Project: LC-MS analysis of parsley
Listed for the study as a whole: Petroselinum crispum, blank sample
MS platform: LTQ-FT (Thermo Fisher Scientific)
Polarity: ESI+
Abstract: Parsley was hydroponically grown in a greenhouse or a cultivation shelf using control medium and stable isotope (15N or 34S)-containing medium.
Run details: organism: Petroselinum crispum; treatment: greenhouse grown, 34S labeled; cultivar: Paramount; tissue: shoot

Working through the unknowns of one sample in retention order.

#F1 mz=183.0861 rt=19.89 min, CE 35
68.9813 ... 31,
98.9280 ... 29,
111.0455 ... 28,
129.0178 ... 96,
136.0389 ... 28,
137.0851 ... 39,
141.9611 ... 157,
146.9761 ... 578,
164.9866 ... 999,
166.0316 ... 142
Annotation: Reads as inorganic or metal-containing ion. This scan alone may not settle the call. Confidence 0.78.

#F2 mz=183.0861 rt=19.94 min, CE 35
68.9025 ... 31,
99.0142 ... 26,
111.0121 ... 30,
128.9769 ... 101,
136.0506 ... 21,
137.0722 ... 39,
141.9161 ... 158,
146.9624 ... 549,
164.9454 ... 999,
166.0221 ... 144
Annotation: Best ion formula, uncertain: C6H15O6+. Some main peaks are unassigned, so the spectrum may be mixed.

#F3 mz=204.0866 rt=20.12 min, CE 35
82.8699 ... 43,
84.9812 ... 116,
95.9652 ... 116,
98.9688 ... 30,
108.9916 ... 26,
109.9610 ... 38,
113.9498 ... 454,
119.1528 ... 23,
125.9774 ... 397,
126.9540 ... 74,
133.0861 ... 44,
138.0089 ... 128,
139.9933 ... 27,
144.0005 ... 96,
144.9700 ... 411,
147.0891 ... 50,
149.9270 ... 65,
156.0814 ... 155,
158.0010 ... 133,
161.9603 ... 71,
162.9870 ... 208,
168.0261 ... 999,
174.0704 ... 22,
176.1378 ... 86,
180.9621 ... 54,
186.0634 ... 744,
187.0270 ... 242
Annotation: Best ion formula, uncertain: C8H14NO5+. This ion alone may not settle the call. Some main peaks are unassigned, so the spectrum may be mixed.

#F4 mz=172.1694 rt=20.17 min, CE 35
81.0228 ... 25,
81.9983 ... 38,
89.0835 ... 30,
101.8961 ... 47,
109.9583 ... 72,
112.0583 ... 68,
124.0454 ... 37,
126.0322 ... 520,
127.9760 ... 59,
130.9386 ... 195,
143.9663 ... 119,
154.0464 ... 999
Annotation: Best ion formula, uncertain: C10H22NO+. Some main peaks are unassigned, so the spectrum may be mixed.

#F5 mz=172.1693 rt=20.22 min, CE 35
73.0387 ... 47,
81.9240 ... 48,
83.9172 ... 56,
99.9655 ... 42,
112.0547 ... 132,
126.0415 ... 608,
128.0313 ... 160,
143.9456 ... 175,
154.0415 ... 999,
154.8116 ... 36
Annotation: Best ion formula, uncertain: C10H22NO+. Some main peaks are unassigned, so the spectrum may be mixed.

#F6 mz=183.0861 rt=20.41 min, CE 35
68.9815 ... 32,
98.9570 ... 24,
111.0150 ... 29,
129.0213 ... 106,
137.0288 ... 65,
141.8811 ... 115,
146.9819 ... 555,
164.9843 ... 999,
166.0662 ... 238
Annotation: Reads as inorganic or metal-containing ion. This scan alone may not settle the call. Confidence 0.78.

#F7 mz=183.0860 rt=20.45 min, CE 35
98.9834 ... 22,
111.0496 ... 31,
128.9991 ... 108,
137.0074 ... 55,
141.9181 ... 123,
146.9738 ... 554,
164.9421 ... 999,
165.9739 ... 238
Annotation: Reads as inorganic or metal-containing ion. This scan alone may not settle the call. Confidence 0.78.

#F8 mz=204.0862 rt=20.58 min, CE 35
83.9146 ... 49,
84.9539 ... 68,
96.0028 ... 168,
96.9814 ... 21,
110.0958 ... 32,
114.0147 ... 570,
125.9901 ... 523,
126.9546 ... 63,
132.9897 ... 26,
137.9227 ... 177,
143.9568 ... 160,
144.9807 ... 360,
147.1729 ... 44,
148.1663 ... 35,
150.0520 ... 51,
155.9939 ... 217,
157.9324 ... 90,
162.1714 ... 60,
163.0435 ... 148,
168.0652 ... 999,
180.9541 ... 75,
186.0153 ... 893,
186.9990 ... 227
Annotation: Precursor loses 2 H2O to 168.0652.

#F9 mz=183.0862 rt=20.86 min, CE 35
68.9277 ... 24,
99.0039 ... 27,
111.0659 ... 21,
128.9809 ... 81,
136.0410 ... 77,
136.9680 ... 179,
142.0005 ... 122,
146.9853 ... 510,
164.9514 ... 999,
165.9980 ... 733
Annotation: Best ion formula, uncertain: C6H15O6+. Some main peaks are unassigned, so the spectrum may be mixed.

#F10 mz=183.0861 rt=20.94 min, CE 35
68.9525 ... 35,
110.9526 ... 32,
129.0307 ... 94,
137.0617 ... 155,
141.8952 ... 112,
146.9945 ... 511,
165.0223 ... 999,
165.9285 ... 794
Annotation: Best ion formula, uncertain: C6H15O6+. Some main peaks are unassigned, so the spectrum may be mixed.

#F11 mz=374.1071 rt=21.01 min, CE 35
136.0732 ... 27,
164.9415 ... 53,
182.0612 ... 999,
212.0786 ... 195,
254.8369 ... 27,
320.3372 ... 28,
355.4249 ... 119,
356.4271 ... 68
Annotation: No annotation.

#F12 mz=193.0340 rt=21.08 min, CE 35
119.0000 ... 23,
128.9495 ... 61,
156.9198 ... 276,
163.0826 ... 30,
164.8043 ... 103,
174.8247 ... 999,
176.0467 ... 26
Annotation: Best ion formula, uncertain: C6H9O7+. This scan alone may not settle the call. Some main peaks are unassigned, so the spectrum may be mixed.

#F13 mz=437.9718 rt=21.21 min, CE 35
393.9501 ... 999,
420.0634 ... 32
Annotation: Reads as inorganic or metal-containing ion. Confidence 0.65.

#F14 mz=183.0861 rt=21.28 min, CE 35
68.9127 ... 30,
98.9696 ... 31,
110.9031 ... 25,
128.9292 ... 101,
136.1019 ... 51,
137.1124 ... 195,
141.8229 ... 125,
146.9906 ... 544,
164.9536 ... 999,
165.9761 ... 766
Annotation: Best ion formula, uncertain: C6H15O6+. Some main peaks are unassigned, so the spectrum may be mixed.

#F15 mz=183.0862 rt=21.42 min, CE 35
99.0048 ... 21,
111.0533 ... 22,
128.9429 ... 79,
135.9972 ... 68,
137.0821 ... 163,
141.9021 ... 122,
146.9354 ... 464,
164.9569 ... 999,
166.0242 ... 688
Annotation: Best ion formula, uncertain: C6H15O6+. Some main peaks are unassigned, so the spectrum may be mixed.

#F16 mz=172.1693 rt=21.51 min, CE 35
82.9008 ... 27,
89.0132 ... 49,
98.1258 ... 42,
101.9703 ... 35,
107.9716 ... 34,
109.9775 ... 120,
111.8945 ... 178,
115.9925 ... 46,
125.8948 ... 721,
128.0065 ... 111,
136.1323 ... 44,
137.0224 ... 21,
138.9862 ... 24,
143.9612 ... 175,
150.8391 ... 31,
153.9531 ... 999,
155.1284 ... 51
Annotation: Best ion formula, uncertain: C10H22NO+. Some main peaks are unassigned, so the spectrum may be mixed.
